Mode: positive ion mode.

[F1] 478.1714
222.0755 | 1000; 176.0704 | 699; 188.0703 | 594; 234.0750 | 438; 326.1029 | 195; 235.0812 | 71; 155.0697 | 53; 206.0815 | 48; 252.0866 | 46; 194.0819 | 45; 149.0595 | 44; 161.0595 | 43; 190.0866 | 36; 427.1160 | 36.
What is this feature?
Formula candidates: C23H28NO10+ (score 0.85, explains 94%); C24H32NO5S2+ (score 0.10, explains 94%). The first would be C23H24O10 as [M+NH4]+. Under C23H28NO10+: peaks explained: 326.1029 C18H16NO5+, 252.0866 C12H14NO5+, 234.0750 C12H12NO4+, 222.0755 C11H12NO4+, 206.0815 C11H12NO3+, 194.0819 C10H12NO3+, 188.0703 C11H10NO2+, 176.0704 C10H10NO2+, 161.0595 C10H9O2+, 155.0697 C8H11O3+, 149.0595 C9H9O2+. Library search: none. Elutes at 7.2 min.

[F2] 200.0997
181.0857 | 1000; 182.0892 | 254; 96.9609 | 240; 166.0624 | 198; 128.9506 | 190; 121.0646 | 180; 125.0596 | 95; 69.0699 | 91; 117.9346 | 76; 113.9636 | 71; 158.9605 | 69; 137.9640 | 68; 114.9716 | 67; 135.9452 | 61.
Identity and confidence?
No formula scored well. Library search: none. Elutes at 7.3 min.

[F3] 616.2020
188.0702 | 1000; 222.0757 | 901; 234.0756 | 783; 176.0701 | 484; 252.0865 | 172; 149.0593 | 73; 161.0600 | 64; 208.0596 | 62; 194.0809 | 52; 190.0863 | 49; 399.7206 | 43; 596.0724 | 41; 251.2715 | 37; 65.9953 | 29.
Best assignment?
Formula candidates: C30H34NO13+ (score 0.71, explains 90%). Under C30H34NO13+: fragments: 252.0865 C12H14NO5+, 234.0756 C12H12NO4+, 222.0757 C11H12NO4+, 208.0596 C10H10NO4+, 194.0809 C10H12NO3+, 190.0863 C11H12NO2+, 188.0702 C11H10NO2+, 176.0701 C10H10NO2+, 161.0600 C10H9O2+, 149.0593 C9H9O2+. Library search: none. Elutes at 7.4 min.

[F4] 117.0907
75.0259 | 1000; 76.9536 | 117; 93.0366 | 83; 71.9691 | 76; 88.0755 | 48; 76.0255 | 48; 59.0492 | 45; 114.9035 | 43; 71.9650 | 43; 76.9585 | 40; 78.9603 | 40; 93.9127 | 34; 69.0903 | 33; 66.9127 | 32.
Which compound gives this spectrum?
Ion C6H13O2+, likely [M+H]+ of C6H12O2; structure open. Some main peaks are unassigned, so the spectrum may be mixed. Elutes at 7.4 min.

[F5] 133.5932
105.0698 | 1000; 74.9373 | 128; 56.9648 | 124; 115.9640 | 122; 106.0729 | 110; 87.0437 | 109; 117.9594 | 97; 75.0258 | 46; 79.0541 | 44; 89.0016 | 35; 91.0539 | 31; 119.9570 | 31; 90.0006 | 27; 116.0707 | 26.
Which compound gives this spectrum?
No formula scored well. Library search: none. Elutes at 7.4 min.

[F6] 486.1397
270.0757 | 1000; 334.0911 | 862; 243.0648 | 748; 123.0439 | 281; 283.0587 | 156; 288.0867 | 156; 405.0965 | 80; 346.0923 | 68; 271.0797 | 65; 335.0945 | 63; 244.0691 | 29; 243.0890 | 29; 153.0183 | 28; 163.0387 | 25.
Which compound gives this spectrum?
Ion C24H24NO10+, likely [M+H]+ of C24H23NO10; structure open. Elutes at 7.4 min.
Assigned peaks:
- 123.0439 C7H7O2+
- 243.0648 C14H11O4+
- 270.0757 C15H12NO4+
- 283.0587 C16H11O5+
- 288.0867 C15H14NO5+
- 334.0911 C16H16NO7+
- 346.0923 C17H16NO7+
- 405.0965 C23H17O7+ (loss of CH7NO3)

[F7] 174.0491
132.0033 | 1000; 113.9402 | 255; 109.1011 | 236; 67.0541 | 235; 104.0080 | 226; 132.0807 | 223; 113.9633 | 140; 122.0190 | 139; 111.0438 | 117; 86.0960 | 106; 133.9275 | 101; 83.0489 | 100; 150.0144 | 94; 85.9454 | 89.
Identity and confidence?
Precursor loses C3H6 to 132.0033. No formula scored well. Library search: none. Elutes at 7.5 min.

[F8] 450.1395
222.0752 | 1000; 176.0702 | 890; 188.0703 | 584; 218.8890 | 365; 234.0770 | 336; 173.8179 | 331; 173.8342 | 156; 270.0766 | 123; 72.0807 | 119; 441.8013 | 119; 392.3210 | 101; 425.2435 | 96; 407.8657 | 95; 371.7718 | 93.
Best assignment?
Ion formula probably C21H24NO10+. Elutes at 7.5 min.
Assigned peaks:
- 72.0807 C4H10N+
- 176.0702 C10H10NO2+
- 188.0703 C11H10NO2+
- 222.0752 C11H12NO4+
- 270.0766 C15H12NO4+

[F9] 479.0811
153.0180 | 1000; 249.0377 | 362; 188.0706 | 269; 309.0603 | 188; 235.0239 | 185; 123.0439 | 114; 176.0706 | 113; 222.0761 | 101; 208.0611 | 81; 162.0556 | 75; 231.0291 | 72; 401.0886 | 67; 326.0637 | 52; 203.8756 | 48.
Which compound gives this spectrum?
Small ions: 123.0439 C7H7O2+. Formula candidates: C13H25N2O13P2+ (score 0.24, explains 93%). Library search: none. Elutes at 7.6 min.

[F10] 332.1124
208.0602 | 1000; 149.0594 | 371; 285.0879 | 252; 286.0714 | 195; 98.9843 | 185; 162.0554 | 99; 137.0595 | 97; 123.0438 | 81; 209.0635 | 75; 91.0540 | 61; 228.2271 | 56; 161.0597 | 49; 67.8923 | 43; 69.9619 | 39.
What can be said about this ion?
Ion C17H18NO6+, likely [M+H]+ of C17H17NO6; structure open. Elutes at 7.6 min.
Assigned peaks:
- 91.0540 C7H7+
- 123.0438 C7H7O2+
- 137.0595 C8H9O2+
- 149.0594 C9H9O2+
- 161.0597 C10H9O2+
- 162.0554 C9H8NO2+
- 208.0602 C10H10NO4+
- 286.0714 C15H12NO5+ (loss of C2H6O)

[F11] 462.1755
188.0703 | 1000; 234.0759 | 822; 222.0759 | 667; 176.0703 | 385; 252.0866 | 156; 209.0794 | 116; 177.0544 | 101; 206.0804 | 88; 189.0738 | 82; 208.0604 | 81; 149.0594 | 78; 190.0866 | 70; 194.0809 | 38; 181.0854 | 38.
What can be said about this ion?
Ion formula probably C23H28NO9+. Elutes at 7.6 min.
Assigned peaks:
- 149.0594 C9H9O2+
- 176.0703 C10H10NO2+
- 177.0544 C10H9O3+
- 188.0703 C11H10NO2+
- 190.0866 C11H12NO2+
- 206.0804 C11H12NO3+
- 208.0604 C10H10NO4+
- 222.0759 C11H12NO4+
- 234.0759 C12H12NO4+
- 252.0866 C12H14NO5+

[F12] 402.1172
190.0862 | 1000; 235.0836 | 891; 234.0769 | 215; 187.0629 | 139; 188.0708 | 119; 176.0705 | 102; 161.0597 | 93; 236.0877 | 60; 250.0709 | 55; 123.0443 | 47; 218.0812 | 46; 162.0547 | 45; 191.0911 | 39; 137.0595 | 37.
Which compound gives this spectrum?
Formula candidates: C20H20NO8+ (score 0.85, explains 95%). Under C20H20NO8+: fragment formulas: 250.0709 C12H12NO5+, 234.0769 C12H12NO4+, 218.0812 C12H12NO3+, 190.0862 C11H12NO2+, 188.0708 C11H10NO2+, 176.0705 C10H10NO2+, 162.0547 C9H8NO2+, 161.0597 C10H9O2+, 123.0443 C7H7O2+. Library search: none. Elutes at 7.6 min.

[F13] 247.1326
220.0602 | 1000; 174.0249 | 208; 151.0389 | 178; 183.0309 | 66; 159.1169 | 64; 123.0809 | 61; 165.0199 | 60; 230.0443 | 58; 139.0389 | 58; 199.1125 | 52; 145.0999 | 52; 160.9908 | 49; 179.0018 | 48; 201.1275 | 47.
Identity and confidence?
Ion formula C15H19O3+; adduct and structure open. Some main peaks are unassigned, so the spectrum may be mixed. Elutes at 7.7 min.

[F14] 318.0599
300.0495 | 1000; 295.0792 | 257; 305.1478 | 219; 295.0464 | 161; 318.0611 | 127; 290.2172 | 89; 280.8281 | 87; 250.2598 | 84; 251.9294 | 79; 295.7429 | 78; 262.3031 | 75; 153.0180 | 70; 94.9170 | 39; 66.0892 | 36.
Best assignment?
Precursor loses H2O to 300.0495. Formula candidates: C15H12NO7+ (score 0.48, explains 27%). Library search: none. Elutes at 7.7 min.

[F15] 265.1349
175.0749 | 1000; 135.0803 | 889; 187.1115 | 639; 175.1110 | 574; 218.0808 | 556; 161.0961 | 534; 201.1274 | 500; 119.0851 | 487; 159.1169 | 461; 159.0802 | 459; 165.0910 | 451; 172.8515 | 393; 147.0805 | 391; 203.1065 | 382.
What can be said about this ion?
Small ions: 159.1169 C12H15+, 135.0803 C9H11O+, 119.0851 C9H11+. Formula candidates: C15H22O2P+ (score 0.09, explains 90%). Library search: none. Elutes at 7.7 min.

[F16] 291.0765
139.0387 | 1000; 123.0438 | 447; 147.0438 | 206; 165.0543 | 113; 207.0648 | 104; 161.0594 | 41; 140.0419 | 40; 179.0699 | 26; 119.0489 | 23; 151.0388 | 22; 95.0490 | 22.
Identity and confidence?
Small ions: 139.0387 C7H7O3+, 123.0438 C7H7O2+. Formula candidates: C15H16O4P+ (score 0.41, explains 92%). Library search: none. Elutes at 7.7 min.

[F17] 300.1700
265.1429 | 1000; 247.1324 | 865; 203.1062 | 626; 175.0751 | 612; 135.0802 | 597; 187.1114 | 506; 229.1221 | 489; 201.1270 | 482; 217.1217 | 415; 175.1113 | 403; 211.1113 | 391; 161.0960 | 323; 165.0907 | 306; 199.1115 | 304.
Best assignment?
Small ions: 135.0802 C9H11O+. No formula scored well. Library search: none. Elutes at 7.7 min.

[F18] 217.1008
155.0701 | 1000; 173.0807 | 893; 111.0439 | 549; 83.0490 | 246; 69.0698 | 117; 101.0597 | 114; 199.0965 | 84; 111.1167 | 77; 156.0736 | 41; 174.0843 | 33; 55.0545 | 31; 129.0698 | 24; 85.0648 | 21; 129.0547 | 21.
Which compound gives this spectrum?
Small ions: 111.1167 C8H15+, 111.0439 C6H7O2+, 101.0597 C5H9O2+, 83.0490 C5H7O+, 69.0698 C5H9+. No formula scored well. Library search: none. Elutes at 7.7 min.

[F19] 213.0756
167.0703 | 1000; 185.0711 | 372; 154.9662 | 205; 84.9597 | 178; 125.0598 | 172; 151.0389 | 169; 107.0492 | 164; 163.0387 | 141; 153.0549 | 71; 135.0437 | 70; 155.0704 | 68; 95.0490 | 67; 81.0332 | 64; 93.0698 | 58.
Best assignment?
Precursor loses CH2O2 to 167.0703. Small ions: 155.0704 C8H11O3+, 153.0549 C8H9O3+, 125.0598 C7H9O2+, 107.0492 C7H7O+, 95.0490 C6H7O+, 93.0698 C7H9+, 81.0332 C5H5O+. No formula scored well. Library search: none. Elutes at 7.7 min.

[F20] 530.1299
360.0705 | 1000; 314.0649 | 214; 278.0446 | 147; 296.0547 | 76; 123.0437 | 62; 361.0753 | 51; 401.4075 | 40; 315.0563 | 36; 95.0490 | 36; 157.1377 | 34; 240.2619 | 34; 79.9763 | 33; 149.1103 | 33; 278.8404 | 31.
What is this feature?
Formula candidates: C25H24NO12+ (score 0.59, explains 73%). The first would be C25H20O12 as [M+NH4]+. Under C25H24NO12+: peaks explained: 360.0705 C17H14NO8+, 314.0649 C16H12NO6+, 296.0547 C16H10NO5+, 123.0437 C7H7O2+. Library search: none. Elutes at 7.7 min.

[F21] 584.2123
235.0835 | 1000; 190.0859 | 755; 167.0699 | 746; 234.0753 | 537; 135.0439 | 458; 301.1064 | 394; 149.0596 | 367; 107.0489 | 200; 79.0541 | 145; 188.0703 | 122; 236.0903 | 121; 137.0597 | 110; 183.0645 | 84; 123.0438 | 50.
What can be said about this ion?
Formula candidates: C30H34NO11+ (score 0.71, explains 96%). Under C30H34NO11+: fragments: 301.1064 C17H17O5+, 234.0753 C12H12NO4+, 190.0859 C11H12NO2+, 188.0703 C11H10NO2+, 183.0645 C9H11O4+, 167.0699 C9H11O3+, 149.0596 C9H9O2+, 137.0597 C8H9O2+, 135.0439 C8H7O2+, 123.0438 C7H7O2+, 107.0489 C7H7O+, 79.0541 C6H7+. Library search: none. Elutes at 7.7 min.

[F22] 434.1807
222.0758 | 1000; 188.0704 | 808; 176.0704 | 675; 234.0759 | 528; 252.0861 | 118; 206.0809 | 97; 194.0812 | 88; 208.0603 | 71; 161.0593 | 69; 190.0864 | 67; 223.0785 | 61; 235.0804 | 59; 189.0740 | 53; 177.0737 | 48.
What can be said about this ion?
Ion formula probably C22H28NO8+. Elutes at 7.8 min.
Assigned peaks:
- 161.0593 C10H9O2+
- 176.0704 C10H10NO2+
- 188.0704 C11H10NO2+
- 190.0864 C11H12NO2+
- 194.0812 C10H12NO3+
- 206.0809 C11H12NO3+
- 208.0603 C10H10NO4+
- 222.0758 C11H12NO4+
- 234.0759 C12H12NO4+
- 252.0861 C12H14NO5+

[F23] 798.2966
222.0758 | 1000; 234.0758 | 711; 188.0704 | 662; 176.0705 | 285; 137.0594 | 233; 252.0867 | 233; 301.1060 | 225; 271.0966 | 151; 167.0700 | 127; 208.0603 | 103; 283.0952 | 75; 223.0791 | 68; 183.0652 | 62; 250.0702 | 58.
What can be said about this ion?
Ion formula probably C40H48NO16+. Elutes at 7.8 min.
Assigned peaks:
- 137.0594 C8H9O2+
- 167.0700 C9H11O3+
- 176.0705 C10H10NO2+
- 183.0652 C9H11O4+
- 188.0704 C11H10NO2+
- 208.0603 C10H10NO4+
- 222.0758 C11H12NO4+
- 234.0758 C12H12NO4+
- 250.0702 C12H12NO5+
- 252.0867 C12H14NO5+
- 271.0966 C16H15O4+
- 283.0952 C17H15O4+
- 301.1060 C17H17O5+

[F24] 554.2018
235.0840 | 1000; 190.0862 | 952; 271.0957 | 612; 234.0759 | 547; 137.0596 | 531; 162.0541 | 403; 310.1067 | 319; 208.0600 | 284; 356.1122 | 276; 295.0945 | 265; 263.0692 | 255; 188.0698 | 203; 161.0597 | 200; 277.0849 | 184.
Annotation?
Ion C29H32NO10+, likely [M+H]+ of C29H31NO10; structure open. This scan alone may not settle the call. Elutes at 7.8 min.
Assigned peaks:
- 137.0596 C8H9O2+
- 161.0597 C10H9O2+
- 162.0541 C9H8NO2+
- 188.0698 C11H10NO2+
- 190.0862 C11H12NO2+
- 208.0600 C10H10NO4+
- 234.0759 C12H12NO4+
- 235.0840 C12H13NO4+•
- 263.0692 C17H11O3+
- 271.0957 C16H15O4+
- 277.0849 C18H13O3+
- 310.1067 C18H16NO4+
- 356.1122 C19H18NO6+

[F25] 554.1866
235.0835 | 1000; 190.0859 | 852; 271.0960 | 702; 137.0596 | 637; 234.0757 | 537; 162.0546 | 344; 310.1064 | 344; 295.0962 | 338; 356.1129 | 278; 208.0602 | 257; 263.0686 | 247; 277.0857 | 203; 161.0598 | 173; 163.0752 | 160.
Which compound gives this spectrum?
Ion formula probably C25H32NO13+. Elutes at 7.8 min.
Assigned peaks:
- 137.0596 C8H9O2+
- 161.0598 C10H9O2+
- 162.0546 C9H8NO2+
- 163.0752 C10H11O2+
- 190.0859 C11H12NO2+
- 208.0602 C10H10NO4+
- 234.0757 C12H12NO4+
- 235.0835 C12H13NO4+•
- 271.0960 C16H15O4+
- 277.0857 C18H13O3+
- 295.0962 C18H15O4+
- 310.1064 C18H16NO4+
- 356.1129 C19H18NO6+

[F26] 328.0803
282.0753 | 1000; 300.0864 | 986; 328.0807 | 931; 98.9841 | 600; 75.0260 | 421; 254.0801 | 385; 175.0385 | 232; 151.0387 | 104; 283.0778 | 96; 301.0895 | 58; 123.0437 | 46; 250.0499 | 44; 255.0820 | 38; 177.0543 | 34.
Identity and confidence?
Ion C17H14NO6+, likely [M+H]+ of C17H13NO6; structure open. Elutes at 7.8 min.
Assigned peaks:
- 123.0437 C7H7O2+
- 151.0387 C8H7O3+
- 175.0385 C10H7O3+
- 250.0499 C15H8NO3+ (loss of C2H6O3)
- 254.0801 C15H12NO3+ (loss of C2H2O3)
- 282.0753 C16H12NO4+ (loss of CH2O2)
- 300.0864 C16H14NO5+ (loss of CO)
- 328.0807 C17H14NO6+ (precursor)
Possible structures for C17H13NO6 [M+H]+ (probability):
- O=C(O)c1cc2cc(O)c(O)cc2c(Cc2ccc(O)c(O)c2)n1 23%
- O=C(O)c1cc(Cc2ccc(O)c(O)c2)c2cc(O)c(O)cc2n1 3%
- none of these 74%

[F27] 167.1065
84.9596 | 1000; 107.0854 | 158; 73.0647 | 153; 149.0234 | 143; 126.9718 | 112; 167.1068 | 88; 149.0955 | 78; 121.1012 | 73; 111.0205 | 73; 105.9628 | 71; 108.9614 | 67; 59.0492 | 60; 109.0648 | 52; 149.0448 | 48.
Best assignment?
Ion C10H15O2+, likely [M+H]+ of C10H14O2; structure open. Some main peaks are unassigned, so the spectrum may be mixed. Elutes at 7.8 min.

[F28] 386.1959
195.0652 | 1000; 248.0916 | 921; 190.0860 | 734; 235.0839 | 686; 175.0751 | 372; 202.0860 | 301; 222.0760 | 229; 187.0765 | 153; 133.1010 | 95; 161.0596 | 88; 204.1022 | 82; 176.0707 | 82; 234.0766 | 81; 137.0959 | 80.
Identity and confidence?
Ion formula probably C22H28NO5+. Elutes at 7.8 min.
Assigned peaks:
- 133.1010 C10H13+
- 137.0959 C9H13O+
- 161.0596 C10H9O2+
- 175.0751 C11H11O2+
- 176.0707 C10H10NO2+
- 190.0860 C11H12NO2+
- 195.0652 C10H11O4+
- 202.0860 C12H12NO2+
- 204.1022 C12H14NO2+
- 222.0760 C11H12NO4+
- 234.0766 C12H12NO4+
- 235.0839 C12H13NO4+•
- 248.0916 C13H14NO4+

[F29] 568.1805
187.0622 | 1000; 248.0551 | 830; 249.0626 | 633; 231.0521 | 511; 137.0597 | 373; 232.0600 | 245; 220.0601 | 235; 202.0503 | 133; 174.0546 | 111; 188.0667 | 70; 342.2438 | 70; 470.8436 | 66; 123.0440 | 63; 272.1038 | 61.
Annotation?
Formula candidates: C29H30NO11+ (score 0.69, explains 89%). Under C29H30NO11+: fragments: 248.0551 C12H10NO5+, 232.0600 C12H10NO4+, 220.0601 C11H10NO4+, 202.0503 C11H8NO3+, 174.0546 C10H8NO2+, 137.0597 C8H9O2+, 123.0440 C7H7O2+. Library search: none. Elutes at 7.9 min.

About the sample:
The study covers: Aspergillaceae sp., Meruliaceae sp.
MS platform: Q Exactive Plus
Sample: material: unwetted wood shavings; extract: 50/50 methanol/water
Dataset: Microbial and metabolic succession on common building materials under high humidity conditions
